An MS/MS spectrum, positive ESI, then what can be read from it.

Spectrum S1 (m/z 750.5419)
184.1758:2 294.3291:2 359.2782:23 364.2486:17[C21H34NO4+] 387.3026:6[C22H44O3P+] 390.2795:2 392.3055:100 609.5171:1 625.5585:18 626.5628:25 732.5641:18
Assignment: A weak lead: PE 38:4, C43H78NO8P, [M+H-H2O]+. Elutes at 1259 s.

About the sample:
Sample origin: Homo sapiens
MS platform: LTQ Velos ETD
Material: blood plasma
Clinical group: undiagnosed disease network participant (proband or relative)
Method: LC-MS/MS lipidomics positive mode
Dataset: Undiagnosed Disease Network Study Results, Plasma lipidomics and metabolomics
